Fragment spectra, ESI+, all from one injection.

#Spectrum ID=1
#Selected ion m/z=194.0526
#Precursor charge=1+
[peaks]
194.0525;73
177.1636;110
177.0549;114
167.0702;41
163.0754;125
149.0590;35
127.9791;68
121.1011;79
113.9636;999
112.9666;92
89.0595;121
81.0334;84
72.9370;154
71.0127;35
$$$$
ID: By mass alone: 89.0595 C4H9O2+. Retention 595 s.

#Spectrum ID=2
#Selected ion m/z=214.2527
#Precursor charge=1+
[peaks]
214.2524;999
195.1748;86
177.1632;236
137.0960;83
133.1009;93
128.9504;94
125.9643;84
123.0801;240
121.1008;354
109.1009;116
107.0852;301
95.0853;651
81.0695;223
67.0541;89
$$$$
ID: The ion is C14H32N+. Retention 595 s.

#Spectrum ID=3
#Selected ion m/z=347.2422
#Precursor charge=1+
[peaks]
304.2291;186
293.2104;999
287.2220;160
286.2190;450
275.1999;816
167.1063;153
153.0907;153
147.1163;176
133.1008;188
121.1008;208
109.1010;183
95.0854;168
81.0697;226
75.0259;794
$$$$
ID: Likely formula C18H34O6 ([M+H]+, ion C18H35O6+). Estimated probability 0.99. Retention 596 s.
Annotated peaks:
  81.0697 C6H9+
  95.0854 C7H11+
  109.1010 C8H13+
  121.1008 C9H13+
  133.1008 C10H13+
  147.1163 C11H15+
  153.0907 C9H13O2+
  167.1063 C10H15O2+
  275.1999 C18H27O2+ (H8O4 lost)
  293.2104 C18H29O3+ (3 H2O lost)
Possible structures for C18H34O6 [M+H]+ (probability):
  Phloionic acid, O=C(O)CCCCCCCC(O)C(O)CCCCCCCC(=O)O, p=18%
  other, p=82%

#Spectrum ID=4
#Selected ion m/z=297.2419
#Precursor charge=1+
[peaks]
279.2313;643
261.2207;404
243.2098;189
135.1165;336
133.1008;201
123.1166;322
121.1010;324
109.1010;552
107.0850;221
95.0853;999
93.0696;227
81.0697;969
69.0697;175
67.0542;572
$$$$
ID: Tentatively the lipid FA 18:1;O2 (C18H34O4, [M+H-H2O]+). Estimated probability 0.55. Retention 596 s.
Annotated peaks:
  67.0542 C5H7+
  69.0697 C5H9+
  81.0697 C6H9+
  93.0696 C7H9+
  95.0853 C7H11+
  107.0850 C8H11+
  109.1010 C8H13+
  121.1010 C9H13+
  123.1166 C9H15+
  133.1008 C10H13+
  135.1165 C10H15+
  243.2098 C18H27+ (3 H2O lost)
  261.2207 C18H29O+ (2 H2O lost)
  279.2313 C18H31O2+ (H2O lost)

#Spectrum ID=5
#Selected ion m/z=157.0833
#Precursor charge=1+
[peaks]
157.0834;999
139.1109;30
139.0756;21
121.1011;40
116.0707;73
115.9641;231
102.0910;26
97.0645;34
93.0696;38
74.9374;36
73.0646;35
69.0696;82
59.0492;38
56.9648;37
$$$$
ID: Best ion formula, uncertain: C6H14NaO3+. The call may need more than this one scan. Retention 596 s.

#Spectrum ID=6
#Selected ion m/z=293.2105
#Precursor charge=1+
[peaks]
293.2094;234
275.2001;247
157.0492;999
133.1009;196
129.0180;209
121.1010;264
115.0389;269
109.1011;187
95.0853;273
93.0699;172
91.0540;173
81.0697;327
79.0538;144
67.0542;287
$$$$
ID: The ion is C18H29O3+. Estimated probability 1.00. Retention 597 s.
Annotated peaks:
  67.0542 C5H7+
  79.0538 C6H7+
  81.0697 C6H9+
  91.0540 C7H7+
  93.0699 C7H9+
  95.0853 C7H11+
  109.1011 C8H13+
  115.0389 C5H7O3+
  121.1010 C9H13+
  133.1009 C10H13+
  275.2001 C18H27O2+ (H2O lost)
  293.2094 C18H29O3+ precursor

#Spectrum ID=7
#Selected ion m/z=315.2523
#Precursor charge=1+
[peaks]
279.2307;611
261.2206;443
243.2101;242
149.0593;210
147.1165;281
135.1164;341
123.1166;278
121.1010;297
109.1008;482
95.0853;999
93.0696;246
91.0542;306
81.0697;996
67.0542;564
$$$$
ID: Tentatively the lipid FA 18:1;O2 (C18H34O4, [M+H]+). Estimated probability 0.53. Retention 597 s.
Annotated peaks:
  67.0542 C5H7+
  81.0697 C6H9+
  91.0542 C7H7+
  93.0696 C7H9+
  95.0853 C7H11+
  109.1008 C8H13+
  121.1010 C9H13+
  123.1166 C9H15+
  135.1164 C10H15+
  147.1165 C11H15+
  243.2101 C18H27+ (H8O4 lost)
  261.2206 C18H29O+ (3 H2O lost)
  279.2307 C18H31O2+ (2 H2O lost)

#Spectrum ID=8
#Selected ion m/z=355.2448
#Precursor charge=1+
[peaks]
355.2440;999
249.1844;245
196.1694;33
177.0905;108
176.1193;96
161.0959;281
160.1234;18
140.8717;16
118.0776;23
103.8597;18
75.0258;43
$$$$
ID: Likely formula C18H36O5 ([M+Na]+, ion C18H36NaO5+). Likely class: Fatty Acyls. Another ion of the same compound would help confirm this. Estimated probability 0.89. Retention 597 s.
Annotated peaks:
  161.0959 C11H13O+
  176.1193 C12H16O+•
  249.1844 C16H25O2+
  355.2440 C18H36NaO5+ precursor

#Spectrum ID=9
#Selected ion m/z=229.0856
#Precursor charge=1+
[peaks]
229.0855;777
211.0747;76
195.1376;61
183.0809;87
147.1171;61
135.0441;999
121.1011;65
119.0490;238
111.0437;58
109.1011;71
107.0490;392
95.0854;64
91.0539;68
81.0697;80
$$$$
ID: [M+H]+ of C14H12O3; a weak lead is O=C1C=C(C=Cc2ccc(O)cc2)C=C(O)C1 or something close to it. Estimated probability 0.51. Retention 599 s.
Annotated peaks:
  81.0697 C6H9+
  91.0539 C7H7+
  107.0490 C7H7O+
  111.0437 C6H7O2+
  119.0490 C8H7O+
  135.0441 C8H7O2+ (C6H6O lost)
  183.0809 C13H11O+ (CH2O2 lost)
  211.0747 C14H11O2+ (H2O lost)
  229.0855 C14H13O3+ precursor
Possible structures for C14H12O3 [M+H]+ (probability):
  O=C1C=C(C=Cc2ccc(O)cc2)C=C(O)C1, p=42%
  other, p=58%

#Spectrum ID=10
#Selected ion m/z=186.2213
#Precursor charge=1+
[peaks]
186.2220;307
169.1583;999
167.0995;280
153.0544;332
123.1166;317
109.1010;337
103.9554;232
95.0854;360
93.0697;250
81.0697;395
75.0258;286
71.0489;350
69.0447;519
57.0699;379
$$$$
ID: Best ion formula, uncertain: C12H28N+. Some main peaks are unassigned, so the spectrum may be mixed. Retention 599 s.

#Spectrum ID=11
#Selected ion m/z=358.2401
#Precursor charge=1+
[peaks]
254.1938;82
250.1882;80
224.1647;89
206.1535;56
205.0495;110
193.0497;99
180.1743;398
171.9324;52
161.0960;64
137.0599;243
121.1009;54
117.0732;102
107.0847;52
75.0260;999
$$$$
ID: Formula candidates: C19H36NO3S+ (score 0.54, explains 66%). The first would be C19H35NO3S as [M+H]+. Assuming C19H36NO3S+: fragments: 254.1938 C15H28NS+, 224.1647 C13H22NO2+, 206.1535 C13H20NO+, 180.1743 C12H22N+, 161.0960 C11H13O+, 137.0599 C8H9O2+, 121.1009 C9H13+, 117.0732 C6H13S+, 107.0847 C8H11+, 75.0260 C3H7S+. Retention 600 s.

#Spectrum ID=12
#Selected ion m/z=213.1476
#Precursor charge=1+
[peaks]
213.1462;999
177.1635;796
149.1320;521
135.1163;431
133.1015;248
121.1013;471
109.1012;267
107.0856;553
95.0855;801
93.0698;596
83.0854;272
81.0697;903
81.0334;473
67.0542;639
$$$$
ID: Precursor loses CH2O2 + H2O to 149.1320. By mass alone: 149.1320 C11H17+, 135.1163 C10H15+, 121.1013 C9H13+, 109.1012 C8H13+, 107.0856 C8H11+, 95.0855 C7H11+, 93.0698 C7H9+, 83.0854 C6H11+, 81.0697 C6H9+, 81.0334 C5H5O+, 67.0542 C5H7+. Retention 601 s.

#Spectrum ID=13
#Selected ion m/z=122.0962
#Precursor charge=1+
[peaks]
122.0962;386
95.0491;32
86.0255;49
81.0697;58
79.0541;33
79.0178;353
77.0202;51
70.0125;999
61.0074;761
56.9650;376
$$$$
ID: Best ion formula, uncertain: C8H12N+. Another ion of the same compound would help confirm this. Some main peaks are unassigned, so the spectrum may be mixed. Retention 601 s.

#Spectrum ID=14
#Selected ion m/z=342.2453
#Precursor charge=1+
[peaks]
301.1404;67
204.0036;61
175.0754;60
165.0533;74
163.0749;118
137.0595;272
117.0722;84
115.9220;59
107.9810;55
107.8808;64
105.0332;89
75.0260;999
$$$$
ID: Best ion formula, uncertain: C19H36NO2S+. Another ion of the same compound would help confirm this. Estimated probability 0.55. Retention 601 s.
Annotated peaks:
  75.0260 C3H7S+
  105.0332 C7H5O+
  117.0722 C6H13S+
  137.0595 C8H9O2+
  163.0749 C10H11O2+

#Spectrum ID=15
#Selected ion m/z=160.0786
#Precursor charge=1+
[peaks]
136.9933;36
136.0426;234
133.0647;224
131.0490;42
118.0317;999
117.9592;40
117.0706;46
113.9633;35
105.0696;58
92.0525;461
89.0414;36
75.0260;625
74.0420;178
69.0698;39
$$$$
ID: Best ion formula, uncertain: C7H14NOS+. Estimated probability 0.57. Retention 602 s.
Annotated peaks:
  75.0260 C3H7S+ (C4H7NO lost)
  92.0525 C3H10NS+ (C4H4O lost)
  118.0317 C4H8NOS+ (C3H6 lost)

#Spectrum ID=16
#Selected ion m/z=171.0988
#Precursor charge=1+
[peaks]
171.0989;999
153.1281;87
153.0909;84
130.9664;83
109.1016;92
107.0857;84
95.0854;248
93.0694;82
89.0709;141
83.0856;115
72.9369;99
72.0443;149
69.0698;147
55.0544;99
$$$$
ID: The ion is C7H16NaO3+. Another ion of the same compound would help confirm this. Retention 603 s.

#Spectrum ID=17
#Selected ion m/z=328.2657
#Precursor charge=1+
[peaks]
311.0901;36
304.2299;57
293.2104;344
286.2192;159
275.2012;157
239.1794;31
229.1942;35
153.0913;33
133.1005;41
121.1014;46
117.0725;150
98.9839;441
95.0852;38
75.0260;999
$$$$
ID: Best ion formula, uncertain: C19H38NOS+. A better scan would help confirm this. Estimated probability 0.75. Retention 603 s.
Annotated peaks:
  75.0260 C3H7S+
  117.0725 C6H13S+
  121.1014 C9H13+
  133.1005 C10H13+
  286.2192 C16H32NOS+ (C3H6 lost)

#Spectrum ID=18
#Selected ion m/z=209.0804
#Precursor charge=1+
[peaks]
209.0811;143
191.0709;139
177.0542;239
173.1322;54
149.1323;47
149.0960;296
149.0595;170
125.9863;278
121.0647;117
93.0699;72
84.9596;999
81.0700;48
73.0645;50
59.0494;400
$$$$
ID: Best ion formula, uncertain: C11H13O4+. Estimated probability 0.90. Retention 603 s.
Annotated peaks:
  59.0494 C3H7O+
  73.0645 C4H9O+
  81.0700 C6H9+
  93.0699 C7H9+
  121.0647 C8H9O+ (C3H4O3 lost)
  149.0595 C9H9O2+ (C2H4O2 lost)
  177.0542 C10H9O3+ (CH4O lost)
  191.0709 C11H11O3+ (H2O lost)
  209.0811 C11H13O4+ precursor

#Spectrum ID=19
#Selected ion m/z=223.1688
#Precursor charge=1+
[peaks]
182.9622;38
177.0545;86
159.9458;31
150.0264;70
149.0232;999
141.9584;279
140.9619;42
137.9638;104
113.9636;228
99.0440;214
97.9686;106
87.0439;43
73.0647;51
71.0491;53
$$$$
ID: Best ion formula, uncertain: C14H23O2+. Some main peaks are unassigned, so the spectrum may be mixed. Retention 603 s.

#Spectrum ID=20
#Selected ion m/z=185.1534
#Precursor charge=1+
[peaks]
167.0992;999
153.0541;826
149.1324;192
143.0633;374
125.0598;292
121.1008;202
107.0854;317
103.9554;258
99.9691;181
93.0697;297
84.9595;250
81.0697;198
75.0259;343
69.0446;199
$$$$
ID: The ion is C11H21O2+. A better scan would help confirm this. Some main peaks are unassigned, so the spectrum may be mixed. Retention 604 s.

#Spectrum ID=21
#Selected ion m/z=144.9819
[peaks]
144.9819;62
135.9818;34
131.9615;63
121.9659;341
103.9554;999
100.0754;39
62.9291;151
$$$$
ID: Likely inorganic or metal-containing ion. Estimated probability 0.80. Retention 604 s.

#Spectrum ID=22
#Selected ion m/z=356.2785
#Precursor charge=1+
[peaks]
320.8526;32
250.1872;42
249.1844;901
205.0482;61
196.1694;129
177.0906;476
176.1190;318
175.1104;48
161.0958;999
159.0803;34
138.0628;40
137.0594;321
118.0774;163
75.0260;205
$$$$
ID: Tentatively 1,4-bis(2-tert-butylperoxypropan-2-yl)benzene, CC(C)(C)OOC(C)(C)c1ccc(C(C)(C)OOC(C)(C)C)cc1 (C20H34O4, [M+NH4]+). Estimated probability 0.54. Retention 604 s.
Annotated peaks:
  118.0774 C9H10+•
  137.0594 C8H9O2+
  161.0958 C11H13O+
  175.1104 C12H15O+
  176.1190 C12H16O+•
  177.0906 C11H13O2+
  196.1694 C12H22NO+
Possible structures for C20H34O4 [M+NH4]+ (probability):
  1,4-bis(2-tert-butylperoxypropan-2-yl)benzene, CC(C)(C)OOC(C)(C)c1ccc(C(C)(C)OOC(C)(C)C)cc1, p=54%
  other, p=46%

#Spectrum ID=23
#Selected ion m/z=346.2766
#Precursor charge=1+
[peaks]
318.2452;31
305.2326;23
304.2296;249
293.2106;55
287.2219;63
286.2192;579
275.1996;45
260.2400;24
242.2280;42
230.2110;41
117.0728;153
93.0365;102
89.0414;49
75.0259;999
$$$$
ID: Best ion formula, uncertain: C19H40NO2S+. Another ion of the same compound would help confirm this. Estimated probability 0.62. Retention 605 s.
Annotated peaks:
  75.0259 C3H7S+
  89.0414 C4H9S+
  93.0365 C3H9OS+
  117.0728 C6H13S+
  230.2110 C13H28NO2+
  286.2192 C16H32NOS+ (C3H8O lost)
  304.2296 C16H34NO2S+ (C3H6 lost)

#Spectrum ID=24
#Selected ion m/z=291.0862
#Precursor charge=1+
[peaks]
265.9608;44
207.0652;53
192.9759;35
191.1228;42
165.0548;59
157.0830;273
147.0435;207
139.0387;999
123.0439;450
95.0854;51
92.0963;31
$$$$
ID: Likely epicatechin, Oc1cc(O)c2c(c1)OC(c1ccc(O)c(O)c1)C(O)C2 (C15H14O6, [M+H]+). Estimated probability 0.81. Retention 606 s.
Annotated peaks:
  95.0854 C7H11+
  123.0439 C7H7O2+
  139.0387 C7H7O3+
  147.0435 C9H7O2+
  165.0548 C9H9O3+
  207.0652 C11H11O4+ (C4H4O2 lost)
Possible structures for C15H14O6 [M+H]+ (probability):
  epicatechin, Oc1cc(O)c2c(c1)OC(c1ccc(O)c(O)c1)C(O)C2, p=81%
  other, p=19%

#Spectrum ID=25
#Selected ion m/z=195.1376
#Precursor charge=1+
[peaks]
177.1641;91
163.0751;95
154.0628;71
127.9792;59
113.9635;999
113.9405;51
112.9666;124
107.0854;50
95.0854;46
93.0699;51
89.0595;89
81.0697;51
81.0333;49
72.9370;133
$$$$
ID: The ion is C12H19O2+. A better scan would help confirm this. Some main peaks are unassigned, so the spectrum may be mixed. Retention 609 s.

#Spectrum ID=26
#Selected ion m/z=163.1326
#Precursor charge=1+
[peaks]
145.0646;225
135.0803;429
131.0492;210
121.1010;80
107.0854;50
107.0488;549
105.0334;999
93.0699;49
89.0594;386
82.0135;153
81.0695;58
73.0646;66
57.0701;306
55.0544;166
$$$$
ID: Likely formula C8H18O3 ([M+H]+, ion C8H19O3+). Some main peaks are unassigned, so the spectrum may be mixed. Retention 609 s.

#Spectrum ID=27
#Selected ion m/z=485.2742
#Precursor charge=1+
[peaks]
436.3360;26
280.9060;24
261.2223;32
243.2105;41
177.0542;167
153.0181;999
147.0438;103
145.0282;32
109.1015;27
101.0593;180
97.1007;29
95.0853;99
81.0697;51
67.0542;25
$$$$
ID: Formula candidates: C25H41O9+ (score 0.81, explains 79%). Assuming C25H41O9+: fragment formulas: 243.2105 C18H27+, 177.0542 C10H9O3+, 153.0181 C7H5O4+, 147.0438 C9H7O2+, 101.0593 C5H9O2+, 95.0853 C7H11+, 81.0697 C6H9+. Retention 609 s.

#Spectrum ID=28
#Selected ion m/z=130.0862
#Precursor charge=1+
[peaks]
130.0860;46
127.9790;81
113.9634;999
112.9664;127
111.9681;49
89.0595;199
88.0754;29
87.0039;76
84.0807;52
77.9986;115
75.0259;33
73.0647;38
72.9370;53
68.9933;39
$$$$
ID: The ion is C6H12NO2+. Some main peaks are unassigned, so the spectrum may be mixed. Retention 610 s.

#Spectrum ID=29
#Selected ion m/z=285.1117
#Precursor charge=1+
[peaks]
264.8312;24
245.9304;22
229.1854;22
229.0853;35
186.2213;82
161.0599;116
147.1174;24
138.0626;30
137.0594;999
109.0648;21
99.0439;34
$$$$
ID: [M+H]+ of C17H16O4; a weak lead is 3,9-Dimethoxypterocarpan, COc1ccc2c(c1)OC1c3ccc(OC)cc3OCC21 or something close to it. Likely class: Isoflavonoids. Estimated probability 0.67. Retention 611 s.
Annotated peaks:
  137.0594 C8H9O2+
  161.0599 C10H9O2+

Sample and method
Listed for the study as a whole: Aspergillaceae sp., Meruliaceae sp.
Mass spectrometer: Q Exactive Plus
Extract: 50/50 methanol/water
Material: unwetted wood shavings
Title: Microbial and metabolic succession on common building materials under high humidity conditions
Tags: metabolomics, built environment, wood
Repository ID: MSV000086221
